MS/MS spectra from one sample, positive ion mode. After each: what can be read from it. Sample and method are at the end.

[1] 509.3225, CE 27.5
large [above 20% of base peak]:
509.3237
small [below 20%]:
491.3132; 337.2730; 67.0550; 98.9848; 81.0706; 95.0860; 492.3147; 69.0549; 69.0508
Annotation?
Losses from the precursor: H2O to 491.3132. Fragments with one fitting formula: 95.0860 C7H11+.

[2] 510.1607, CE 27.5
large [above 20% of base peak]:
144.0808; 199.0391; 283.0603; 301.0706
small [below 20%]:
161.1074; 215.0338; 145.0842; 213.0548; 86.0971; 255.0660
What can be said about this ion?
Best ion formula, uncertain: C23H28NO12+.
Peaks:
- 199.0391: C12H7O3+
- 213.0548: C13H9O3+
- 215.0338: C12H7O4+
- 255.0660: C15H11O4+
- 283.0603: C16H11O5+
- 301.0706: C16H13O6+

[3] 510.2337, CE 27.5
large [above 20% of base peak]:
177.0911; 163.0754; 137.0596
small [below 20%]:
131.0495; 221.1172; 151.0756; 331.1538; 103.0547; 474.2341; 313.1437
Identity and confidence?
[M+NH4]+ of C25H32O10; a weak lead is COc1cc(C2Oc3c(OC)cc(CCCO)cc3C2COC2OCC(O)C(O)C2O)ccc1O or something close to it.
Peaks:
- 103.0547: C8H7+
- 131.0495: C9H7O+
- 137.0596: C8H9O2+
- 151.0756: C9H11O2+
- 163.0754: C10H11O2+
- 177.0911: C11H13O2+
- 221.1172: C13H17O3+
- 313.1437: C19H21O4+
- 331.1538: C19H23O5+
Chance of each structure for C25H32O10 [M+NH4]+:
- 37% COc1cc(C2Oc3c(OC)cc(CCCO)cc3C2COC2OCC(O)C(O)C2O)ccc1O
- 3% COc1cc(C2Oc3c(OC)cc(CCCO)cc3C2COC2OC(CO)C(O)C2O)ccc1O
- 3% COc1cc(C2Oc3c(OC)cc(CCCOC4OCC(O)C(O)C4O)cc3C2CO)ccc1O (in silico)
- 57% other

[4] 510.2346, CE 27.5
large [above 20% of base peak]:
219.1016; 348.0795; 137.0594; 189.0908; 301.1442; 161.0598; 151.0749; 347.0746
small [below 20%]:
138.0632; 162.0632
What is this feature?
Best ion formula, uncertain: C25H36NO10+.
Peaks:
- 137.0594: C8H9O2+
- 151.0749: C9H11O2+
- 161.0598: C10H9O2+
- 189.0908: C12H13O2+
- 219.1016: C13H15O3+
- 301.1442: C18H21O4+

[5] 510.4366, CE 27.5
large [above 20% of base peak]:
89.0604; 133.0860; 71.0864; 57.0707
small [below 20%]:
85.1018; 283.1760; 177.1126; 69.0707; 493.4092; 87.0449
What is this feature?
[M+NH4]+ of C27H56O7; a weak lead is CCCCCCCCCCCCCCCOCCOCCOCCOCCOCCOCCO or something close to it.
Peaks:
- 57.0707: C4H9+
- 69.0707: C5H9+
- 71.0864: C5H11+
- 85.1018: C6H13+
- 87.0449: C4H7O2+
- 283.1760: C12H27O7+
- 493.4092: C27H57O7+ (NH3 lost)
Chance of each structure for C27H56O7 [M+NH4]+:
- 63% CCCCCCCCCCCCCCCOCCOCCOCCOCCOCCOCCO
- 37% other

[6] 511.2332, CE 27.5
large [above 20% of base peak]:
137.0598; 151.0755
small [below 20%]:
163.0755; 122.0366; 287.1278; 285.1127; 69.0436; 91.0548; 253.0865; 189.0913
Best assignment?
Best ion formula, uncertain: C29H35O8+.
Peaks:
- 91.0548: C7H7+
- 122.0366: C7H6O2+•
- 137.0598: C8H9O2+
- 151.0755: C9H11O2+
- 163.0755: C10H11O2+
- 189.0913: C12H13O2+
- 253.0865: C16H13O3+
- 285.1127: C17H17O4+
- 287.1278: C17H19O4+

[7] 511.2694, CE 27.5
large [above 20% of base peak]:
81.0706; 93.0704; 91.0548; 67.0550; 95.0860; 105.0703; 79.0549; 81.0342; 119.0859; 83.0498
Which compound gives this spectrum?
Best ion formula, uncertain: C30H39O7+.
Peaks:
- 67.0550: C5H7+
- 79.0549: C6H7+
- 81.0342: C5H5O+
- 81.0706: C6H9+
- 83.0498: C5H7O+
- 91.0548: C7H7+
- 93.0704: C7H9+
- 95.0860: C7H11+
- 105.0703: C8H9+
- 119.0859: C9H11+

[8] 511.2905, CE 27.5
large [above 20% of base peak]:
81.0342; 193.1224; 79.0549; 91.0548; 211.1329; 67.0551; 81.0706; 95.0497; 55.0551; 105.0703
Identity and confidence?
Likely formula C27H42O9 ([M+H]+, ion C27H43O9+).
Peaks:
- 55.0551: C4H7+
- 67.0551: C5H7+
- 79.0549: C6H7+
- 81.0342: C5H5O+
- 81.0706: C6H9+
- 91.0548: C7H7+
- 95.0497: C6H7O+
- 105.0703: C8H9+
- 193.1224: C12H17O2+
- 211.1329: C12H19O3+

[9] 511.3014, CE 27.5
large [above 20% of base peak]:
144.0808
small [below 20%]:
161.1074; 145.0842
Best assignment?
Fragments with one fitting formula: 161.1074 C10H13N2+, 144.0808 C10H10N+. Formula candidates: C26H43N2O8+ (90% of fragment height).

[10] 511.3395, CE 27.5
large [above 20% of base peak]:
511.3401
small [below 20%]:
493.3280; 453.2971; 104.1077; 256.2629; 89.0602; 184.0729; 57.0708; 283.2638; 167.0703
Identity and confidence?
Fragments with one fitting formula: 104.1077 C5H14NO+, 89.0602 C4H9O2+. Often a marker: 104.1077 (choline), 89.0602 (polyethylene glycol unit); isomers are possible. Formula candidates: C27H47N2O7+ (74% of fragment height).

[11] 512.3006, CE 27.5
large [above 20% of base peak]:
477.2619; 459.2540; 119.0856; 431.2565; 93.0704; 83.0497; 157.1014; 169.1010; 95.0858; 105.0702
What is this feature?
Best ion formula, uncertain: C30H42NO6+.
Peaks:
- 83.0497: C5H7O+
- 93.0704: C7H9+
- 95.0858: C7H11+
- 105.0702: C8H9+
- 119.0856: C9H11+
- 157.1014: C12H13+
- 169.1010: C13H13+
- 459.2540: C30H35O4+ (2 H2O + NH3 lost)

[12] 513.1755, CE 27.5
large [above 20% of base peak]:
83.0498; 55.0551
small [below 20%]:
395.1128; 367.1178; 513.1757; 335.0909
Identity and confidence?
Best ion formula, uncertain: C27H29O10+.
Peaks:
- 55.0551: C4H7+
- 83.0498: C5H7O+
- 367.1178: C21H19O6+
- 395.1128: C22H19O7+
- 513.1757: C27H29O10+ precursor
Chance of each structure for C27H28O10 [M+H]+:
- 14% alvaradoin H, CC(=O)OC1OC(C2c3cccc(O)c3C(=O)c3c(O)cc(C)cc32)C(O)C(OC(=O)C=C(C)C)C1O
- 86% other

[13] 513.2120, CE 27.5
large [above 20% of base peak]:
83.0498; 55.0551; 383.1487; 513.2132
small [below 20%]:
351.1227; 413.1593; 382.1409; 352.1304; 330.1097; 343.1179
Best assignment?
Best ion formula, uncertain: C28H33O9+.
Peaks:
- 55.0551: C4H7+
- 83.0498: C5H7O+
- 343.1179: C19H19O6+
- 351.1227: C21H19O5+
- 382.1409: C22H22O6+•
- 383.1487: C22H23O6+
- 413.1593: C23H25O7+
- 513.2132: C28H33O9+ precursor

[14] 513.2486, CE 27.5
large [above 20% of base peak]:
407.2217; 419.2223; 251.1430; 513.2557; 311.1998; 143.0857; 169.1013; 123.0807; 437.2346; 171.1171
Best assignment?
Best ion formula, uncertain: C29H37O8+.
Peaks:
- 123.0807: C8H11O+
- 143.0857: C11H11+
- 169.1013: C13H13+
- 171.1171: C13H15+
- 251.1430: C18H19O+
- 407.2217: C26H31O4+
- 419.2223: C27H31O4+ (C2H6O4 lost)

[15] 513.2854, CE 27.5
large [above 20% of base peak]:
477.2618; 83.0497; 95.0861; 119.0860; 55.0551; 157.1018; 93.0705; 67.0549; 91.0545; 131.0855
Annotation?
Ion formula C30H41O7+; adduct and structure open.
Peaks:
- 55.0551: C4H7+
- 67.0549: C5H7+
- 83.0497: C5H7O+
- 91.0545: C7H7+
- 93.0705: C7H9+
- 95.0861: C7H11+
- 119.0860: C9H11+
- 131.0855: C10H11+
- 157.1018: C12H13+

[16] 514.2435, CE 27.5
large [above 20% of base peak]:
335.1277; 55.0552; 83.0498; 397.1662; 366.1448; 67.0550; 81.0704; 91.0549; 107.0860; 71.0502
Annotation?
Best ion formula, uncertain: C28H36NO8+.
Peaks:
- 55.0552: C4H7+
- 67.0550: C5H7+
- 71.0502: C4H7O+
- 81.0704: C6H9+
- 83.0498: C5H7O+
- 91.0549: C7H7+
- 107.0860: C8H11+
- 335.1277: C21H19O4+
- 397.1662: C23H25O6+

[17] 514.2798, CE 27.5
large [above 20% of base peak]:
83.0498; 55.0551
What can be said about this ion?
Best ion formula, uncertain: C29H40NO7+.
Peaks:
- 55.0551: C4H7+
- 83.0498: C5H7O+

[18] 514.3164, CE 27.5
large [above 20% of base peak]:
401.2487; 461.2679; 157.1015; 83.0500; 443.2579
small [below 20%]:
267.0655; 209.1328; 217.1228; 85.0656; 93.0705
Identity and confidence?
[M+NH4]+ of C30H40O6; a weak lead is Absinthin, CC1=CC2C3C4C(=C(C)C3C13C1OC(=O)C(C)C1CCC(C)(O)C23)C1OC(=O)C(C)C1CCC4(C)O or something close to it.
Peaks:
- 83.0500: C5H7O+
- 85.0656: C5H9O+
- 93.0705: C7H9+
- 157.1015: C12H13+
- 209.1328: C16H17+
- 217.1228: C14H17O2+
- 267.0655: C16H11O4+
- 401.2487: C28H33O2+
- 443.2579: C30H35O3+ (H9NO3 lost)
- 461.2679: C30H37O4+ (2 H2O + NH3 lost)
Chance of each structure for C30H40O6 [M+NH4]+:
- 39% Absinthin, CC1=CC2C3C4C(=C(C)C3C13C1OC(=O)C(C)C1CCC(C)(O)C23)C1OC(=O)C(C)C1CCC4(C)O
- 7% 11beta-hydroxycolossolactone D, CC1=CCC(C(C)C2CC(O)C3(C)C4=C(C=C5C=CC(=O)OC(C)(C)C5CC4)C(O)CC23C)OC1=O
- 54% other

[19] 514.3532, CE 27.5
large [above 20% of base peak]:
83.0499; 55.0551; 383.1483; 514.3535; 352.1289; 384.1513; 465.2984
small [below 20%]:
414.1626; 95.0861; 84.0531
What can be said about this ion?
Best ion formula, uncertain: C31H48NO5+.
Peaks:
- 55.0551: C4H7+
- 83.0499: C5H7O+
- 95.0861: C7H11+
- 514.3535: C31H48NO5+ precursor

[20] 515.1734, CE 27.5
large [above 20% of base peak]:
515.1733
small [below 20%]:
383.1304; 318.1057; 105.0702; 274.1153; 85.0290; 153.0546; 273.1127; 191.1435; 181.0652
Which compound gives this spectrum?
Fragments with one fitting formula: 153.0546 C8H9O3+, 105.0702 C8H9+, 85.0290 C4H5O2+.

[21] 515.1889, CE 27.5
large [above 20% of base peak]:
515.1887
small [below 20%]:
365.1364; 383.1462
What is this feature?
Ion formula C25H32NaO10+; adduct and structure open.
Peaks:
- 365.1364: C20H22NaO5+
- 383.1462: C20H24NaO6+
- 515.1887: C25H32NaO10+ precursor

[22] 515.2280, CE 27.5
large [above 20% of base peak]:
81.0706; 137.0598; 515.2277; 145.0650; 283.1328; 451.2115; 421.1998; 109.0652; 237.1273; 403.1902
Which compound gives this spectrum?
Best ion formula, uncertain: C28H35O9+.
Peaks:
- 81.0706: C6H9+
- 109.0652: C7H9O+
- 137.0598: C8H9O2+
- 145.0650: C10H9O+
- 237.1273: C17H17O+
- 283.1328: C18H19O3+
- 403.1902: C26H27O4+
- 451.2115: C27H31O6+ (CH2O2 + H2O lost)
- 515.2277: C28H35O9+ precursor
Chance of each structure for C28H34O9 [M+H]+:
- 14% Saturnispol B, CC=CC=CC(O)=C1CC(C)(O)C2(O)OC3(C)C(=O)C(C)=C(O)C(=C(O)C=CC=CCO)C3C2(C)C1=O
- 86% other

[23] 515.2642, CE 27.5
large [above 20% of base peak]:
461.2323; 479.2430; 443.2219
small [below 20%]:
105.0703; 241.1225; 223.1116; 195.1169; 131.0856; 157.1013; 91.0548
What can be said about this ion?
Likely formula C29H38O8 ([M+H]+, ion C29H39O8+).
Peaks:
- 91.0548: C7H7+
- 105.0703: C8H9+
- 131.0856: C10H11+
- 157.1013: C12H13+
- 195.1169: C15H15+
- 223.1116: C16H15O+
- 241.1225: C16H17O2+
- 443.2219: C29H31O4+ (H8O4 lost)
- 461.2323: C29H33O5+ (3 H2O lost)
- 479.2430: C29H35O6+ (2 H2O lost)

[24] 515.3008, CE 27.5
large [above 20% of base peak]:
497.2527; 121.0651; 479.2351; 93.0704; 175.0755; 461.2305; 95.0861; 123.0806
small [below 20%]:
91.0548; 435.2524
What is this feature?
Best ion formula, uncertain: C30H43O7+.
Peaks:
- 91.0548: C7H7+
- 93.0704: C7H9+
- 95.0861: C7H11+
- 121.0651: C8H9O+
- 123.0806: C8H11O+
- 175.0755: C11H11O2+
- 435.2524: C28H35O4+ (C2H8O3 lost)

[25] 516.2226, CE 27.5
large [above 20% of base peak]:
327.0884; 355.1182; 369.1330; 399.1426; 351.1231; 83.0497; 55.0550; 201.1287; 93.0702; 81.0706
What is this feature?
Fragments with one fitting formula: 93.0702 C7H9+, 83.0497 C5H7O+.

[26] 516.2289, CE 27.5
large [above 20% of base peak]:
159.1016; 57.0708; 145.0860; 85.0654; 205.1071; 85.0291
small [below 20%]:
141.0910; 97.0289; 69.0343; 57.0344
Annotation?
Best ion formula, uncertain: C20H38NO14+.
Peaks:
- 57.0344: C3H5O+
- 57.0708: C4H9+
- 69.0343: C4H5O+
- 85.0291: C4H5O2+
- 85.0654: C5H9O+
- 97.0289: C5H5O2+
- 141.0910: C8H13O2+
- 145.0860: C7H13O3+
- 159.1016: C8H15O3+
- 205.1071: C9H17O5+

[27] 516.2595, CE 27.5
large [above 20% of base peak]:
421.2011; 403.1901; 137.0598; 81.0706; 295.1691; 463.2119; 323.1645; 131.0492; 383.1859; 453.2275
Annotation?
Best ion formula, uncertain: C28H38NO8+.
Peaks:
- 81.0706: C6H9+
- 131.0492: C9H7O+
- 137.0598: C8H9O2+
- 295.1691: C20H23O2+
- 323.1645: C21H23O3+
- 383.1859: C23H27O5+
- 403.1901: C26H27O4+
- 421.2011: C26H29O5+ (C2H9NO3 lost)
- 453.2275: C27H33O6+ (CH5NO2 lost)
- 463.2119: C28H31O6+ (2 H2O + NH3 lost)

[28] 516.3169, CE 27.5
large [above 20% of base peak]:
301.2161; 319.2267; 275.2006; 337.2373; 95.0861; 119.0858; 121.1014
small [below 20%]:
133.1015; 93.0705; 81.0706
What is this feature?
Likely formula C26H42O9 ([M+NH4]+, ion C26H46NO9+).
Peaks:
- 81.0706: C6H9+
- 93.0705: C7H9+
- 95.0861: C7H11+
- 119.0858: C9H11+
- 121.1014: C9H13+
- 133.1015: C10H13+
- 275.2006: C18H27O2+
- 319.2267: C20H31O3+
- 337.2373: C20H33O4+

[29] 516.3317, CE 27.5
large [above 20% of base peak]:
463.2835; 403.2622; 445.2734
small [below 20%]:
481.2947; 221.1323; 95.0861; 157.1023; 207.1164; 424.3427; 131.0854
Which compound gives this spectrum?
Best ion formula, uncertain: C30H46NO6+.

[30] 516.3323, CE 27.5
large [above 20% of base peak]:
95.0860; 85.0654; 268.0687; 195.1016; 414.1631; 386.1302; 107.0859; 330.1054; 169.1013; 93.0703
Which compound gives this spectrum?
Best ion formula, uncertain: C30H46NO6+.
Peaks:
- 85.0654: C5H9O+
- 93.0703: C7H9+
- 95.0860: C7H11+
- 107.0859: C8H11+
- 169.1013: C13H13+
- 195.1016: C11H15O3+

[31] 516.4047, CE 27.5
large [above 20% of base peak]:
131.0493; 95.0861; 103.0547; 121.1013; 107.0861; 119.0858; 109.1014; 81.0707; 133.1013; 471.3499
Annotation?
Likely formula C32H50O4 ([M+NH4]+, ion C32H54NO4+).
Peaks:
- 81.0707: C6H9+
- 95.0861: C7H11+
- 103.0547: C8H7+
- 107.0861: C8H11+
- 109.1014: C8H13+
- 119.0858: C9H11+
- 121.1013: C9H13+
- 131.0493: C9H7O+
- 133.1013: C10H13+

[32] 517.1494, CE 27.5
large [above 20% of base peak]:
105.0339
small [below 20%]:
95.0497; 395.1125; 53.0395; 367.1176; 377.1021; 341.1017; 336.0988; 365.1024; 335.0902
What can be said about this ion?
Best ion formula, uncertain: C29H25O9+.
Peaks:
- 53.0395: C4H5+
- 95.0497: C6H7O+
- 105.0339: C7H5O+
- 341.1017: C19H17O6+
- 365.1024: C21H17O6+
- 367.1176: C21H19O6+
- 377.1021: C22H17O6+
- 395.1125: C22H19O7+

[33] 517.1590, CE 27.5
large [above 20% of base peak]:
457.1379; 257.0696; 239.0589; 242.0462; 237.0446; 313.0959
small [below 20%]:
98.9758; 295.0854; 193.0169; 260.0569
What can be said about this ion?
Likely metal adduct ion.

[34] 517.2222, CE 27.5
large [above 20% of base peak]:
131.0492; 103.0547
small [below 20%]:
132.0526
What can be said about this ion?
Best ion formula, uncertain: C31H33O7+.
Peaks:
- 103.0547: C8H7+
- 131.0492: C9H7O+
Chance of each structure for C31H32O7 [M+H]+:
- 13% C=C1OC(c2ccoc2)CC2(C)C1CCC1(C)C(C(=O)OC)C=C(OC(=O)C=Cc3ccccc3)C(=O)C12
- 87% other

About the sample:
Species named by the depositors: Schisandra chinensis
Mass spectrometer: Q Exactive
Dataset: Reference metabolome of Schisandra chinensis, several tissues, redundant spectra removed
